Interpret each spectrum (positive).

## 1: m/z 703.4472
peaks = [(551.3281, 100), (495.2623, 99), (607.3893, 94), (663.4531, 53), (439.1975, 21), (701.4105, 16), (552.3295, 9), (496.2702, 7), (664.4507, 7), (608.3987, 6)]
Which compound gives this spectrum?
Best ion formula, uncertain: C42H65NaO5P+. Retention 507 s.
Peak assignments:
551.3281: C34H48O4P+ (C8H17NaO lost)
495.2623: C28H41NaO4P+

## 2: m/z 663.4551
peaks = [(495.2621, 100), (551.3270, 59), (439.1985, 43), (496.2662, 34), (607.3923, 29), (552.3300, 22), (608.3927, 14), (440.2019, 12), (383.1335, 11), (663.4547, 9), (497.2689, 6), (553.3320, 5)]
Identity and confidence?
The ion is C42H64O4P+. This scan alone may not settle the call. Retention 501 s.

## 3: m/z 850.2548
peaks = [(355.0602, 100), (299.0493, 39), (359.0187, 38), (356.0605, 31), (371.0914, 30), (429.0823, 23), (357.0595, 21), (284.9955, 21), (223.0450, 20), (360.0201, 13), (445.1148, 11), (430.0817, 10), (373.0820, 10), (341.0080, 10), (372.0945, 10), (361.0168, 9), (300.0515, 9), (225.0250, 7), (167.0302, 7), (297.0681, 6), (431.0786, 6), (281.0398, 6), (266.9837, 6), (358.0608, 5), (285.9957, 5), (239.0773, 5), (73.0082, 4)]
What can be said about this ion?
Best ion formula, uncertain: C42H44NO18+. Another ion of the same compound would help confirm this. Retention 456 s.
Peak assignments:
445.1148: C25H19NO7+•
430.0817: C13H20NO15+
429.0823: C21H17O10+
371.0914: C23H15O5+
357.0595: C18H13O8+
356.0605: C14H14NO10+
284.9955: C6H7NO12+•
266.9837: C3H7O14+
225.0250: C6H9O9+
223.0450: C7H11O8+

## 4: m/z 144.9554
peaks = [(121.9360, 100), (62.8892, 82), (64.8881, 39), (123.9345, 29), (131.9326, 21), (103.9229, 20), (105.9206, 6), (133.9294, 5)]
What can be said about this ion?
Likely inorganic or metal-containing ion. Retention 554 s.

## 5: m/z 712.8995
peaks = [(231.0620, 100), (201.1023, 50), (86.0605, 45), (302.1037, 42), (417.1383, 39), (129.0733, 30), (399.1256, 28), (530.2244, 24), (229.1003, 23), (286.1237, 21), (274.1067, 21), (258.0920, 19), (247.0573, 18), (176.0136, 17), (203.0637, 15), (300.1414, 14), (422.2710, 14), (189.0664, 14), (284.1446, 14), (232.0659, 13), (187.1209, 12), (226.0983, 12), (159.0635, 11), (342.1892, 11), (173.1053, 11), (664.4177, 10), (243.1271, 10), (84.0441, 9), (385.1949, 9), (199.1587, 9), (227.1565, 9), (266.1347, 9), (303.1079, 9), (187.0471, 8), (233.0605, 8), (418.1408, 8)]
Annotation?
By mass alone: 86.0605 C4H8NO+, 84.0441 C4H6NO+. Retention 569 s.

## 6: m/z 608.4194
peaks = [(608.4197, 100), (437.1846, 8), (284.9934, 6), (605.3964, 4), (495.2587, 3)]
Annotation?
Best ion formula, uncertain: C31H64NO6P2+. This scan alone may not settle the call. Retention 474 s.

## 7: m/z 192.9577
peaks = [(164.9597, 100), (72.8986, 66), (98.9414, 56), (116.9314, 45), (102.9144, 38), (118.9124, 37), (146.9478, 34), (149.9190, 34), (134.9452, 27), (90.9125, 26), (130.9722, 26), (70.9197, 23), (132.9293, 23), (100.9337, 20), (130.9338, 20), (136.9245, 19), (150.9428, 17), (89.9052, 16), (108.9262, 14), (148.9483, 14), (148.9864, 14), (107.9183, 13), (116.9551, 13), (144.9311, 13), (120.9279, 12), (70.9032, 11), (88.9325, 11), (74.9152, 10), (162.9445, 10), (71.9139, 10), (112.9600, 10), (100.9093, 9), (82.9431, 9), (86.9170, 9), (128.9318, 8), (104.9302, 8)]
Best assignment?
Likely inorganic or metal-containing ion. Retention 568 s.

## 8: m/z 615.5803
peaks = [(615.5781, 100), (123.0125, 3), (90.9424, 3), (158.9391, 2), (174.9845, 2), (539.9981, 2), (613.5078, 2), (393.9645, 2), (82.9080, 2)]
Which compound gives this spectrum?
Likely inorganic or metal-containing ion. Retention 534 s.

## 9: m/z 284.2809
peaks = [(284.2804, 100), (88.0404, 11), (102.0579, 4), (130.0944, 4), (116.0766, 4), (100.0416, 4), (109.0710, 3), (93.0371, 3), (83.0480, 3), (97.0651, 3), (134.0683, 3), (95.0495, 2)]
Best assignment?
No annotation. Retention 383 s.

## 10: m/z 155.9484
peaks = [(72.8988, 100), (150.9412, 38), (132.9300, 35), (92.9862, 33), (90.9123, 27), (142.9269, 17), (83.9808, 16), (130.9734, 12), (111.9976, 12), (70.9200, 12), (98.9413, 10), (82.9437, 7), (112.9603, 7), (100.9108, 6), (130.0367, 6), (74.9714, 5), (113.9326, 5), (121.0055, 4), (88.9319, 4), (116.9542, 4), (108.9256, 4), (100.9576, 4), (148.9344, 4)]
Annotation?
Likely inorganic or metal-containing ion. Retention 571 s.

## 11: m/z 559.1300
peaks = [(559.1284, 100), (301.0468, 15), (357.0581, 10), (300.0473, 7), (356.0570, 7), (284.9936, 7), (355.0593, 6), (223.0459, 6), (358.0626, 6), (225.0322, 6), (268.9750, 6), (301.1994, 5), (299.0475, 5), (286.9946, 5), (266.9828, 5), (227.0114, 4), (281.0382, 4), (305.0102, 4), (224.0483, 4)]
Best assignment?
Best ion formula, uncertain: C26H25ClN6NaO3S+. This scan alone may not settle the call. Retention 373 s.
Possible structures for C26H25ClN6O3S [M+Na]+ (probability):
N#CCCN(C1CCCC1)S(=O)(=O)c1ccc(Nc2ncc3c(n2)-c2ccc(Cl)cc2NC(=O)C3)cc1 0.08
[C-]#[N+]CCN(C1CCCC1)S(=O)(=O)c1ccc(Nc2ncc3c(n2)-c2ccc(Cl)cc2NC(=O)C3)cc1 0.03
other 0.89
Peak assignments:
559.1284: precursor
300.0473: C19H10NOS+
286.9946: C10H5ClN4NaO3+

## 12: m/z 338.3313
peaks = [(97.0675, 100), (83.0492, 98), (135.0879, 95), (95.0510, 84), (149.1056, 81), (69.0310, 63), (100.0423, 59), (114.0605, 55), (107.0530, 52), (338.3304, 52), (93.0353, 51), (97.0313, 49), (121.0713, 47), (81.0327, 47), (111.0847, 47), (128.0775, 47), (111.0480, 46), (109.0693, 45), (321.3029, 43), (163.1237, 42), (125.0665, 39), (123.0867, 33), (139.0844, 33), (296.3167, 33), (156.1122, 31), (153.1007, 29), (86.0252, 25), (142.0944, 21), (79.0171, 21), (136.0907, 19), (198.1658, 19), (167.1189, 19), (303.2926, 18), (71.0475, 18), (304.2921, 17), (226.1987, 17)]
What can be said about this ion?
Mass differences fit H2O + NH3 to 303.2926. By mass alone: 83.0492 C5H7O+. Retention 410 s.

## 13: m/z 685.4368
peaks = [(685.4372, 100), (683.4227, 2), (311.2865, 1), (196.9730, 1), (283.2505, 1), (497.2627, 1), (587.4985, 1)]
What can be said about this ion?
The ion is C42H63NaO4P+. Another ion of the same compound would help confirm this. Retention 493 s.

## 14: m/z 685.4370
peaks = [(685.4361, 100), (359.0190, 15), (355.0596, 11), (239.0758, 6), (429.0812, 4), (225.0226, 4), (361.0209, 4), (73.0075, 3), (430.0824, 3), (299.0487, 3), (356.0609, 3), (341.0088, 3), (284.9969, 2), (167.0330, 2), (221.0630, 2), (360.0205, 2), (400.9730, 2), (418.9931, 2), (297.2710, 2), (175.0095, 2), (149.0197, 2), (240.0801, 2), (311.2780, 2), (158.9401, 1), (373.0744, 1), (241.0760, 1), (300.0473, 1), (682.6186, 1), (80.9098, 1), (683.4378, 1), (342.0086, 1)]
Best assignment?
Best ion formula, uncertain: C42H63NaO4P+. Another ion of the same compound would help confirm this. Retention 529 s.

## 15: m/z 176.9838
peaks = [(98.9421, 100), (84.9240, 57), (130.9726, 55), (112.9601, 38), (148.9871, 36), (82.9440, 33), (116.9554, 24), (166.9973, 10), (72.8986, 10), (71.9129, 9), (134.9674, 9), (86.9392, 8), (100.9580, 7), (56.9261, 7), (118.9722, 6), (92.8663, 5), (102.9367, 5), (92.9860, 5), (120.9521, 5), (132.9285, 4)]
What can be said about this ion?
Likely inorganic or metal-containing ion. Retention 573 s.

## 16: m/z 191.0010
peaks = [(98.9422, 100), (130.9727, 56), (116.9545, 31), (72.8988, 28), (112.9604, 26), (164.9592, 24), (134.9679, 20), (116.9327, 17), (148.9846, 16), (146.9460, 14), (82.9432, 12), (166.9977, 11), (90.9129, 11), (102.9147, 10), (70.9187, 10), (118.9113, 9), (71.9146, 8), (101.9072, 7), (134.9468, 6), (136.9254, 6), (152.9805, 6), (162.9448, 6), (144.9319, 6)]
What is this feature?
Likely inorganic or metal-containing ion. Retention 572 s.

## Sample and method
Species: Staphylococcus sp.
Instrument: impact HD
Medium: TSB
Setting: human skin isolate
Material: culture extract of skin isolate
Extract: SPE HLB, 100% MeOH elution
Study: Human Skin Microbiome Isolates
Keywords: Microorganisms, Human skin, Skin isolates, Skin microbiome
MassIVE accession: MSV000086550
